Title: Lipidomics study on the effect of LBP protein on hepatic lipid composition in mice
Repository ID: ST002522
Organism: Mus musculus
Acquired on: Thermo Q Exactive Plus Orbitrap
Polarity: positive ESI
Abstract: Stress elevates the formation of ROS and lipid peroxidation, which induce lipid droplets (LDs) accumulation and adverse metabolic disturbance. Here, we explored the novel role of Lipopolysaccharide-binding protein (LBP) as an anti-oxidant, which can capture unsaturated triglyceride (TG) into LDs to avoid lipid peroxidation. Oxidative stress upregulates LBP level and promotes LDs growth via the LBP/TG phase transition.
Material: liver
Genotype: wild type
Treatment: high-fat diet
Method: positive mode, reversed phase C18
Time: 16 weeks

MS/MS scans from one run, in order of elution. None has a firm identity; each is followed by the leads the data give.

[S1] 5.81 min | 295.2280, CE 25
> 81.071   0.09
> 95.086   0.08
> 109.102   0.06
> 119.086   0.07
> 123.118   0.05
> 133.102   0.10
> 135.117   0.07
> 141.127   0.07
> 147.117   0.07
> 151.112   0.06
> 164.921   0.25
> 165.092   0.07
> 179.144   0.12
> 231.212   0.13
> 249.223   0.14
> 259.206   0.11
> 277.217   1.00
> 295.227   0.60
Neutral losses: CH2O2 to 249.223, CH2O2 + H2O to 231.212. Small ions: 123.118 C9H15+, 119.086 C9H11+, 109.102 C8H13+, 95.086 C7H11+, 81.071 C6H9+. Formula: undetermined. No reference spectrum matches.

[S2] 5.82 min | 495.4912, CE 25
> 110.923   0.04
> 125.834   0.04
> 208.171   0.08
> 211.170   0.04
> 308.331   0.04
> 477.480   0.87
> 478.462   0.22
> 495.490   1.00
Ion C31H63N2O2+, likely [M+H]+ of C31H62N2O2; structure open. Estimated probability 0.90.
Assigned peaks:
  208.171 C13H22NO+
  211.170 C13H23O2+
  477.480 C31H61N2O+ (H2O lost)
  495.490 C31H63N2O2+ precursor

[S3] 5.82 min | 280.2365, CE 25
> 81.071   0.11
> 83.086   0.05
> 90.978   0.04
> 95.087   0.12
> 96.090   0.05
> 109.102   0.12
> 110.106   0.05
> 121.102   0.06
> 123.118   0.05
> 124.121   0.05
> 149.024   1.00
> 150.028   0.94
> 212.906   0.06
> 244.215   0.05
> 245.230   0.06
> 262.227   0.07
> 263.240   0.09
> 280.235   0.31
Ion formula C18H31O2+; adduct and structure open. The selected precursor is its M+1 isotope peak. The spectrum may be mixed.

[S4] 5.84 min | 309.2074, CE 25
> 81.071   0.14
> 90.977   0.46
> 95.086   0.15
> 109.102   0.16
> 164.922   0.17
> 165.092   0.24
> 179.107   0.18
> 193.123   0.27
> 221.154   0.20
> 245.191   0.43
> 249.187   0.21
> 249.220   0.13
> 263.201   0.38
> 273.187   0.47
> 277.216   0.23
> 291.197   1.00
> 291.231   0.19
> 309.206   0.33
Ion formula C18H29O4+; adduct and structure open.

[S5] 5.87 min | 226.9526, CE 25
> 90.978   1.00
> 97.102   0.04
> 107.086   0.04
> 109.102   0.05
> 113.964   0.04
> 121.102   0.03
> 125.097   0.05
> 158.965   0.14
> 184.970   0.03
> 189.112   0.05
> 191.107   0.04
Likely salt cluster ion: C3HO4F3Na3+. Estimated probability 0.97. The spectrum may be mixed.

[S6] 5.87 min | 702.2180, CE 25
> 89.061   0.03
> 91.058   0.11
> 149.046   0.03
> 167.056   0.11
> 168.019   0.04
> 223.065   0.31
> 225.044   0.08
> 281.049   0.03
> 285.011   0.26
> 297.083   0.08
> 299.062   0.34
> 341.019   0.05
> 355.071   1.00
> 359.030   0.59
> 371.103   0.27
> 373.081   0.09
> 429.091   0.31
Likely siloxane background ion. Estimated probability 0.95.

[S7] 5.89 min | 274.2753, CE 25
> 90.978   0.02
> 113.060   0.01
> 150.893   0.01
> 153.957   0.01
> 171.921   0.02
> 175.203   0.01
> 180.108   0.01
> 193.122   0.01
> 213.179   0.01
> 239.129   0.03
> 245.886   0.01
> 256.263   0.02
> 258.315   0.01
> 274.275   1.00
Ion formula C16H36NO2+; adduct and structure open. A better scan would help confirm this.

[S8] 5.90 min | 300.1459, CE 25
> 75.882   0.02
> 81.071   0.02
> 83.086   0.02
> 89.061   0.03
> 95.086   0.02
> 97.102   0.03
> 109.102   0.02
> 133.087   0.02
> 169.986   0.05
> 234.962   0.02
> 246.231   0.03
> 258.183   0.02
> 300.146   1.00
Tentative composition C14H22NO6+. The call may need more than this one scan. Estimated probability 0.73. The spectrum may be mixed.
Assigned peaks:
  81.071 C6H9+
  83.086 C6H11+
  89.061 C4H9O2+
  95.086 C7H11+
  97.102 C7H13+
  109.102 C8H13+ (C6H9NO6 lost)
  133.087 C6H13O3+ (C8H9NO3 lost)
  300.146 C14H22NO6+ precursor

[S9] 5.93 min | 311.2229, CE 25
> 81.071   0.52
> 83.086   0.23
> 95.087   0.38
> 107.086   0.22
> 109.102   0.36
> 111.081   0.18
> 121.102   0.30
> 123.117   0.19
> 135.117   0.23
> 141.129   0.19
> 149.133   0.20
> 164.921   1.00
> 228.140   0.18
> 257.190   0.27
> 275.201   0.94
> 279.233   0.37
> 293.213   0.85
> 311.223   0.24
Ion formula C18H31O4+; adduct and structure open. Estimated probability 1.00.
Assigned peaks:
  81.071 C6H9+
  83.086 C6H11+
  95.087 C7H11+
  107.086 C8H11+
  109.102 C8H13+
  111.081 C7H11O+
  121.102 C9H13+ (C9H18O4 lost)
  135.117 C10H15+ (C8H16O4 lost)
  141.129 C9H17O+ (C9H14O3 lost)
  149.133 C11H17+ (C7H14O4 lost)
  293.213 C18H29O3+ (H2O lost)
  311.223 C18H31O4+ precursor

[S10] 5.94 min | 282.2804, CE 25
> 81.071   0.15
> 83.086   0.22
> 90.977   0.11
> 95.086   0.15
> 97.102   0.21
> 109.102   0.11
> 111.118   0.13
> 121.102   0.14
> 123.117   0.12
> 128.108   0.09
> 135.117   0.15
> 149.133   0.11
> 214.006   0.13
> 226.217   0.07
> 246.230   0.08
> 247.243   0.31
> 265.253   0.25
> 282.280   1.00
Neutral losses: H2O + NH3 to 247.243, C4H8 to 226.217. Small ions: 128.108 C7H14NO+, 123.117 C9H15+, 111.118 C8H15+, 109.102 C8H13+, 97.102 C7H13+, 95.086 C7H11+, 83.086 C6H11+, 81.071 C6H9+. Formula: undetermined. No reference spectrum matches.

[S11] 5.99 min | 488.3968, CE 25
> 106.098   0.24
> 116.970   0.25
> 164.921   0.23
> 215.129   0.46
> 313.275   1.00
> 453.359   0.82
Ion formula C27H54NO6+; adduct and structure open. A better scan would help confirm this.

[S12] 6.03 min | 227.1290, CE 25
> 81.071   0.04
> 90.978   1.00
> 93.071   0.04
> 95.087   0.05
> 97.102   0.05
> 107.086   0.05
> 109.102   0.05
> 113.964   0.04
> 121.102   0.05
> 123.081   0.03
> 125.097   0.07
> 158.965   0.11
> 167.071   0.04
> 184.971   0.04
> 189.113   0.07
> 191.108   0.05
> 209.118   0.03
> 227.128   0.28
Tentative composition C12H19O4+. Possibly formed in the source. Some main peaks are unassigned, so the spectrum may be mixed. The spectrum may be mixed.

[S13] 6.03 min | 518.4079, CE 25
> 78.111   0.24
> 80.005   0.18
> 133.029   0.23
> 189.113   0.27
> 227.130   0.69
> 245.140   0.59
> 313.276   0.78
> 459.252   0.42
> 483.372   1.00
Tentative composition C28H56NO7+.
Assigned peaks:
  133.029 C8H5O2+
  189.113 C9H17O4+
  227.130 C12H19O4+
  245.140 C12H21O5+
  313.276 C19H37O3+
  483.372 C28H51O6+ (H2O + NH3 lost)

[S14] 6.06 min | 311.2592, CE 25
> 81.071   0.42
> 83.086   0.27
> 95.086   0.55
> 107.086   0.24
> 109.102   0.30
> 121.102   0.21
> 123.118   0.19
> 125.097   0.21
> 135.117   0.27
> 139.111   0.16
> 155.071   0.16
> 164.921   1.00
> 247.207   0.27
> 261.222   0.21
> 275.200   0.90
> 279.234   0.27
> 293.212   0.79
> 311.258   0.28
Ion formula C19H35O3+; adduct and structure open. A better scan would help confirm this. Estimated probability 0.98. The spectrum may be mixed.
Assigned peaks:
  81.071 C6H9+
  83.086 C6H11+
  95.086 C7H11+
  107.086 C8H11+
  109.102 C8H13+
  121.102 C9H13+ (C10H22O3 lost)
  123.118 C9H15+ (C10H20O3 lost)
  125.097 C8H13O+ (C11H22O2 lost)
  135.117 C10H15+ (C9H20O3 lost)
  155.071 C8H11O3+ (C11H24 lost)
  247.207 C17H27O+ (C2H8O2 lost)
  279.234 C18H31O2+ (CH4O lost)
  311.258 C19H35O3+ precursor

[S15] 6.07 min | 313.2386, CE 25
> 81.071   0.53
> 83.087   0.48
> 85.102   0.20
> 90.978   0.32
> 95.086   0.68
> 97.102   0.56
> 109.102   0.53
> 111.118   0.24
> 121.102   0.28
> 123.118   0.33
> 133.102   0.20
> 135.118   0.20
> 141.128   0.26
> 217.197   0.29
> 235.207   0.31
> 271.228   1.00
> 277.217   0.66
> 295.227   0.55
Ion formula C18H33O4+; adduct and structure open. Estimated probability 0.98. The spectrum may be mixed.
Assigned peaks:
  81.071 C6H9+
  83.087 C6H11+
  85.102 C6H13+
  95.086 C7H11+
  97.102 C7H13+
  109.102 C8H13+
  111.118 C8H15+
  121.102 C9H13+ (C9H20O4 lost)
  123.118 C9H15+ (C9H18O4 lost)
  133.102 C10H13+ (C8H20O4 lost)
  135.118 C10H15+ (C8H18O4 lost)
  141.128 C9H17O+ (C9H16O3 lost)
  217.197 C16H25+ (C2H8O4 lost)
  235.207 C16H27O+ (C2H6O3 lost)

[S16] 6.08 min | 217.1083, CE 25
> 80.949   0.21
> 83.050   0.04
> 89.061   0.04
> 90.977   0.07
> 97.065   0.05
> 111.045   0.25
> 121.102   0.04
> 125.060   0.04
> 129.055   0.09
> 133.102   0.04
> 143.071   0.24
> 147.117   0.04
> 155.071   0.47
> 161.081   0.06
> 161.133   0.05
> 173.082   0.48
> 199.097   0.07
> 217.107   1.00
Small ions: 125.060 C7H9O2+, 111.045 C6H7O2+, 97.065 C6H9O+, 89.061 C4H9O2+, 83.050 C5H7O+. Formula: undetermined. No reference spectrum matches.

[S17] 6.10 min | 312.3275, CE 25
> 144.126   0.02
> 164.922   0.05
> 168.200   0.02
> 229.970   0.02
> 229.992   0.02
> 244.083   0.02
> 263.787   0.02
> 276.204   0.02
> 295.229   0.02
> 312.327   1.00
Tentative composition C20H42NO+. A better scan would help confirm this.

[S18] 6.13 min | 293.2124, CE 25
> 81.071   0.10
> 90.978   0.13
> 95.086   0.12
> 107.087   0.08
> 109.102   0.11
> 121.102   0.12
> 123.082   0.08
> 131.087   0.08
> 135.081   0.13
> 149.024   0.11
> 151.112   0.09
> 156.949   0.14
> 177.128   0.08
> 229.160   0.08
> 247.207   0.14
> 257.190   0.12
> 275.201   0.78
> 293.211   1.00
Neutral losses: CH2O2 to 247.207. Small ions: 135.081 C9H11O+, 131.087 C10H11+, 123.082 C8H11O+, 121.102 C9H13+, 109.102 C8H13+, 107.087 C8H11+, 95.086 C7H11+, 81.071 C6H9+. Formula: undetermined. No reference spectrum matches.

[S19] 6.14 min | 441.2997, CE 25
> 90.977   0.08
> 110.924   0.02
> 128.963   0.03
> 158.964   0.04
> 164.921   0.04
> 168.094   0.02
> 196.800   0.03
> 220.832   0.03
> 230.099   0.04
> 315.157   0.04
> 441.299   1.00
Ion formula C26H42NaO4+; adduct and structure open. A better scan would help confirm this.

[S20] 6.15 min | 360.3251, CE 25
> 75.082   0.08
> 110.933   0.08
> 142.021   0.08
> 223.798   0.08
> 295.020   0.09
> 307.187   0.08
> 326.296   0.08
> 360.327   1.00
Tentative composition C22H43NNaO+. This ion alone may not settle the call.

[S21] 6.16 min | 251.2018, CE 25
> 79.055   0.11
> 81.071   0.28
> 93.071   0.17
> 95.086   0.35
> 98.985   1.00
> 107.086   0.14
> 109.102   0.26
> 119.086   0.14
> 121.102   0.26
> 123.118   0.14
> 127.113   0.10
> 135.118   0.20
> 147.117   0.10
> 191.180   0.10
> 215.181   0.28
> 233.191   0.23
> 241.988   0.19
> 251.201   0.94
Ion formula C16H27O2+; adduct and structure open. Estimated probability 1.00.
Assigned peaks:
  79.055 C6H7+ (C10H20O2 lost)
  81.071 C6H9+ (C10H18O2 lost)
  93.071 C7H9+ (C9H18O2 lost)
  95.086 C7H11+ (C9H16O2 lost)
  107.086 C8H11+ (C8H16O2 lost)
  109.102 C8H13+ (C8H14O2 lost)
  119.086 C9H11+ (C7H16O2 lost)
  121.102 C9H13+ (C7H14O2 lost)
  123.118 C9H15+ (C7H12O2 lost)
  127.113 C8H15O+ (C8H12O lost)
  135.118 C10H15+ (C6H12O2 lost)
  147.117 C11H15+ (C5H12O2 lost)
  191.180 C14H23+ (C2H4O2 lost)
  215.181 C16H23+ (2 H2O lost)
  251.201 C16H27O2+ precursor

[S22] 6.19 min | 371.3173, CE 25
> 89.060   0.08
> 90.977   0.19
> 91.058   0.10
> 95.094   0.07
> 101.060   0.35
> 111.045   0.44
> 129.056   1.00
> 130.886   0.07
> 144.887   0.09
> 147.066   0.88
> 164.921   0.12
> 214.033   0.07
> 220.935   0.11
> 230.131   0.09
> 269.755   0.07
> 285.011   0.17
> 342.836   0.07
Ion C22H43O4+, likely [M+H]+ of C22H42O4; structure open. The call may need more than this one scan. Estimated probability 0.70.
Candidates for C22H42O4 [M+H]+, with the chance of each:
  Di(2-ethylhexyl) adipate, CCCCC(CC)COC(=O)CCCCC(=O)OCC(CC)CCCC (0.40)
  Dioctyl adipate, CCCCCCCCOC(=O)CCCCC(=O)OCCCCCCCC (0.05)
  dioctan-2-yl hexanedioate, CCCCCCC(C)OC(=O)CCCCC(=O)OC(C)CCCCCC (0.03)
  not listed (0.52)
Assigned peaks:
  101.060 C5H9O2+
  111.045 C6H7O2+
  129.056 C6H9O3+
  147.066 C6H11O4+

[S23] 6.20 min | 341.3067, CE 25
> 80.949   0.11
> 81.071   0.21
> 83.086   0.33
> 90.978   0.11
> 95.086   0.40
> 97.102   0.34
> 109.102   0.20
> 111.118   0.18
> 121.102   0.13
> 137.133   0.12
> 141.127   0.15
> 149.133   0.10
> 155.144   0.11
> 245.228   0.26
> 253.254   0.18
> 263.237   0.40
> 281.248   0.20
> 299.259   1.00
Ion C21H41O3+, likely [M+H]+ of C21H40O3; structure open. Estimated probability 0.83.
Assigned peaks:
  81.071 C6H9+
  83.086 C6H11+
  95.086 C7H11+
  97.102 C7H13+
  109.102 C8H13+
  111.118 C8H15+
  121.102 C9H13+
  137.133 C10H17+
  149.133 C11H17+ (C10H24O3 lost)
  155.144 C10H19O+ (C11H22O2 lost)
  245.228 C18H29+ (C3H12O3 lost)
  253.254 C17H33O+ (C4H8O2 lost)
  299.259 C18H35O3+ (C3H6 lost)

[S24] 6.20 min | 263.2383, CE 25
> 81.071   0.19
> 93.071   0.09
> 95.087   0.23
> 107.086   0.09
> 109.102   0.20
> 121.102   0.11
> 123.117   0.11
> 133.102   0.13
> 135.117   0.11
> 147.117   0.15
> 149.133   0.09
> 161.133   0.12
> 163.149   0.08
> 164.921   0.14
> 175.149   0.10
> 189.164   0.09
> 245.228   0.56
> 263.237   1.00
Neutral losses: H2O to 245.228. Tentative formulas, best first: C18H31O+ 0.95. Under C18H31O+: fragments: 245.228 C18H29+, 175.149 C13H19+, 163.149 C12H19+, 161.133 C12H17+, 149.133 C11H17+, 147.117 C11H15+, 135.117 C10H15+, 133.102 C10H13+, 123.117 C9H15+, 121.102 C9H13+, 109.102 C8H13+, 107.086 C8H11+, 95.087 C7H11+, 93.071 C7H9+, 81.071 C6H9+. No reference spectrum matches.

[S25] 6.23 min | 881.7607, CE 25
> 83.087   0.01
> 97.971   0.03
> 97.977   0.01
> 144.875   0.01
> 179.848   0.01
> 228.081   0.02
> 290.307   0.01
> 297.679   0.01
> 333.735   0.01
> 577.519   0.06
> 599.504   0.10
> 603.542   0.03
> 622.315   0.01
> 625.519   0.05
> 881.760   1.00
Ion formula C55H102NaO6+; adduct and structure open. A better scan would help confirm this.
